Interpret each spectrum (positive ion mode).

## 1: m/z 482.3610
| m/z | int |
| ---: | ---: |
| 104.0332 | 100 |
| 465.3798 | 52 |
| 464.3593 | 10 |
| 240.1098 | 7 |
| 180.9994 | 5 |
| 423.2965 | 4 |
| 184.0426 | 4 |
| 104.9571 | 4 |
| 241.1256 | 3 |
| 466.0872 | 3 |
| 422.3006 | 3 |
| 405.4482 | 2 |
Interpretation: Likely the lipid LPC O-16:0 (C24H52NO6P, [M+H]+). This scan alone may not settle the call. RT = 19.6 min.
Annotated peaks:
- m/z 104.0332 C3H6NO3+

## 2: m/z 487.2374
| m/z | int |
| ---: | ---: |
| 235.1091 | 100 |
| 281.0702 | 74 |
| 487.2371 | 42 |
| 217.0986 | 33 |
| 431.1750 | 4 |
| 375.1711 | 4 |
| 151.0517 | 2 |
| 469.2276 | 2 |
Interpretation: Ranked ion formulas (unconfirmed): C24H41O6P2+ 0.81. Top candidate: [M+H]+ of C24H40O6P2. Under C24H41O6P2+: assigned ions: 281.0702 C10H19O5P2+, 217.0986 C10H18O3P+. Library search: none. RT = 19.6 min

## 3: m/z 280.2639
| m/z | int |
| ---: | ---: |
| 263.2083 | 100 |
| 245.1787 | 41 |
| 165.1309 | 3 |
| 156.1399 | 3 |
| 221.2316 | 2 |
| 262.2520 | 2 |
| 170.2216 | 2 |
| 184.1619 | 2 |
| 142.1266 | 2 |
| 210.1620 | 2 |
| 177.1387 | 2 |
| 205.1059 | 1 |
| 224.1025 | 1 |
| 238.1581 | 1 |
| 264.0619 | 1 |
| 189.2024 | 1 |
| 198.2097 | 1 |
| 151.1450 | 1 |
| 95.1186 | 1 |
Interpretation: Ion formula C18H34NO+; adduct and structure open. This scan alone may not settle the call. Some main peaks are unassigned, so the spectrum may be mixed. RT = 19.7 min

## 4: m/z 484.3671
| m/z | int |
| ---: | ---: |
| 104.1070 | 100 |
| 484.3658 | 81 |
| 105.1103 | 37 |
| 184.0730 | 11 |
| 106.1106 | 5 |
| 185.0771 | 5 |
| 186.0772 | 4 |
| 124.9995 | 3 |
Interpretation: Tentative composition C24H53NO6P+. The selected precursor is its M+2 isotope peak. RT = 19.8 min

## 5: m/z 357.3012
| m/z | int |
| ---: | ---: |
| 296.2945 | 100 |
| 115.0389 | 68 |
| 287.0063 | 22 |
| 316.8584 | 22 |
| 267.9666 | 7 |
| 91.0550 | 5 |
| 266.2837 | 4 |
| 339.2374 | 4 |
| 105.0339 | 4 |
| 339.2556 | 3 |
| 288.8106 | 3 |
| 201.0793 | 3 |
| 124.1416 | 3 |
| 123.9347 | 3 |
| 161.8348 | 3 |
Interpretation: Likely formula C21H40O4 ([M+H]+, ion C21H41O4+). RT = 20.0 min

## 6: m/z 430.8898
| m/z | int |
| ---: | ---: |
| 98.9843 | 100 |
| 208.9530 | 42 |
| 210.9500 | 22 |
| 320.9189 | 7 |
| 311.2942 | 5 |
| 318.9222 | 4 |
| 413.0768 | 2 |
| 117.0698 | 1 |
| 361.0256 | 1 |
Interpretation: Likely inorganic or metal-containing ion. RT = 20.0 min

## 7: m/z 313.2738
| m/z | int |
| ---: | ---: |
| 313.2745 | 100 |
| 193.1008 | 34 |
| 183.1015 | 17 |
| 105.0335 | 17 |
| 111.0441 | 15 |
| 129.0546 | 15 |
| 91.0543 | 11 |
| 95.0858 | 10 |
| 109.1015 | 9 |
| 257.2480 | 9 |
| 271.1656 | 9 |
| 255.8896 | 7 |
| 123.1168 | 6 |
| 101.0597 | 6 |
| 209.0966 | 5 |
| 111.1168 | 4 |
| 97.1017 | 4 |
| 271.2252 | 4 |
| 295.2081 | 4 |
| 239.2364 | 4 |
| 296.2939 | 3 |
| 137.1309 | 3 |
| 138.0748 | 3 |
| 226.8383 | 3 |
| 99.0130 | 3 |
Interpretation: Tentative composition C19H37O3+. This scan alone may not settle the call. RT = 20.2 min.
Annotated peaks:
- m/z 313.2745 precursor
- m/z 271.2252 C16H31O3+ loss of C3H6
- m/z 257.2480 C16H33O2+ loss of C3H4O
- m/z 239.2364 C16H31O+ loss of C3H6O2
- m/z 129.0546 C6H9O3+ loss of C13H28
- m/z 123.1168 C9H15+ loss of C10H22O3
- m/z 111.1168 C8H15+
- m/z 111.0441 C6H7O2+
- m/z 109.1015 C8H13+
- m/z 101.0597 C5H9O2+
- m/z 97.1017 C7H13+
- m/z 95.0858 C7H11+
- m/z 91.0543 C7H7+

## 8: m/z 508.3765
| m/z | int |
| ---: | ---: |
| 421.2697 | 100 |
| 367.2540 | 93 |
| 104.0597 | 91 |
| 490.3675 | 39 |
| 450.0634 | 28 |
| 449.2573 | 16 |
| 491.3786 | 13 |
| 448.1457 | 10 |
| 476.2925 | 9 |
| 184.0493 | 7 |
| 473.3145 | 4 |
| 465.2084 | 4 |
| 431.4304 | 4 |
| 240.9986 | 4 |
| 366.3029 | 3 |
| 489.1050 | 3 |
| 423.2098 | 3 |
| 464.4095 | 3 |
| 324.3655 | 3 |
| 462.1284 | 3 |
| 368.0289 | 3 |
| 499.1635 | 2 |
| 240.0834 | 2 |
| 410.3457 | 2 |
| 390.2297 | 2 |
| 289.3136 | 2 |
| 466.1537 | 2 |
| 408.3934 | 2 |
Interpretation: Tentative composition C26H55NO6P+. RT = 20.4 min

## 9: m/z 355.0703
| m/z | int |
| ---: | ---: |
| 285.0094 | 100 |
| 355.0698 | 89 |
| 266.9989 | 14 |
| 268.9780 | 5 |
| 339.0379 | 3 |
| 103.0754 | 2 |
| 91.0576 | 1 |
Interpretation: Likely siloxane background ion. RT = 20.4 min

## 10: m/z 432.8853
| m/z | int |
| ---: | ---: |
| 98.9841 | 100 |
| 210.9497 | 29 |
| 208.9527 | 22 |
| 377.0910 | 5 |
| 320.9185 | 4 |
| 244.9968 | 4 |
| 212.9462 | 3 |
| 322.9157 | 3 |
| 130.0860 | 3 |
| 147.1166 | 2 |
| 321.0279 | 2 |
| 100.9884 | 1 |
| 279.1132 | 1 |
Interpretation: Likely inorganic or metal-containing ion. RT = 20.5 min

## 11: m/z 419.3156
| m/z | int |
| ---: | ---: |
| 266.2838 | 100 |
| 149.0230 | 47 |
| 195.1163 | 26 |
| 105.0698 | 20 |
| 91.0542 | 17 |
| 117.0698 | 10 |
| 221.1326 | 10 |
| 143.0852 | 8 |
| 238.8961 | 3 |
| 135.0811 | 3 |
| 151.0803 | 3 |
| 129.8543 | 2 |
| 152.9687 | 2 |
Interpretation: Likely formula C26H42O4 ([M+H]+, ion C26H43O4+). Class: Benzene and substituted derivatives. RT = 20.5 min.
Annotated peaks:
- m/z 221.1326 C17H17+ loss of C9H26O4
- m/z 195.1163 C15H15+
- m/z 149.0230 C8H5O3+
- m/z 143.0852 C11H11+
- m/z 117.0698 C9H9+
- m/z 105.0698 C8H9+
- m/z 91.0542 C7H7+
Structure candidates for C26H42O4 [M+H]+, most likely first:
- Diisononyl phthalate, CC(C)CCCCCCOC(=O)c1ccccc1C(=O)OCCCCCCC(C)C (18%)
- 2-octadecoxycarbonylbenzoic acid, CCCCCCCCCCCCCCCCCCOC(=O)c1ccccc1C(=O)O (5%)
- Octyl decyl phthalate, CCCCCCCCCCOC(=O)c1ccccc1C(=O)OCCCCCCCC (4%)
- 2-(16-methylheptadecoxycarbonyl)benzoic acid, CC(C)CCCCCCCCCCCCCCCOC(=O)c1ccccc1C(=O)O (3%)
- not listed (70%)

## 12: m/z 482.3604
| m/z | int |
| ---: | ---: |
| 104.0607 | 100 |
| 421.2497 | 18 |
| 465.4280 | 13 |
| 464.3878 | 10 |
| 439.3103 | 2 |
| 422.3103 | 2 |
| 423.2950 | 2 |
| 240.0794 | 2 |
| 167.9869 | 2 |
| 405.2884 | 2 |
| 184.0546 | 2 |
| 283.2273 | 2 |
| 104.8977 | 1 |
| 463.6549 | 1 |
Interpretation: Ion formula C24H53NO6P+; adduct and structure open. This scan alone may not settle the call. RT = 20.6 min

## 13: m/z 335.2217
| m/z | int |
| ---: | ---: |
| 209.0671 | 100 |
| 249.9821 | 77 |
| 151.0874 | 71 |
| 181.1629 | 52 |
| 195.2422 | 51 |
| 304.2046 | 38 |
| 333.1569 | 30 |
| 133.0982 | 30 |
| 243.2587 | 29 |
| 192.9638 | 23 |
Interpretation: Ion formula C20H31O4+; adduct and structure open. This scan alone may not settle the call. RT = 20.7 min

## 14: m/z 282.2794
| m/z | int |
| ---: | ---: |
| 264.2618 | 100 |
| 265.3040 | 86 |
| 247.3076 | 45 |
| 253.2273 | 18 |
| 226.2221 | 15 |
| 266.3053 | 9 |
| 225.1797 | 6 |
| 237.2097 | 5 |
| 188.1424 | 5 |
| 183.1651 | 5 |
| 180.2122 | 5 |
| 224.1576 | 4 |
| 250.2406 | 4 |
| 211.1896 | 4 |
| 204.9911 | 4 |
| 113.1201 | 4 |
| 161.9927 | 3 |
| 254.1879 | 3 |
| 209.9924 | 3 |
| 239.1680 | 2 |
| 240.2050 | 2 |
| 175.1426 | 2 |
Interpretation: Tentative composition C18H36NO+. RT = 20.8 min

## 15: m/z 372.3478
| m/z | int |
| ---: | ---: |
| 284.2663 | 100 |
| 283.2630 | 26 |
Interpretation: Tentative composition C22H46NO3+. Some main peaks are unassigned, so the spectrum may be mixed. RT = 20.9 min

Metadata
Sample origin: Homo sapiens
Instrument: LTQ Orbitrap Velos
Sample metadata: time: 36 h; extract: MPLEx chloroform/methanol, organic phase (lipids); method: lipidomics LC-MS/MS, positive mode, C18 column, LTQ Orbitrap Velos; material: cultured lung cells, lipid extract; treatment: pandemic H1N1 influenza virus (Cal04); strain: Calu-3
Dataset: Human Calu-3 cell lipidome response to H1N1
Keywords: omics, lipidomics, H7N9
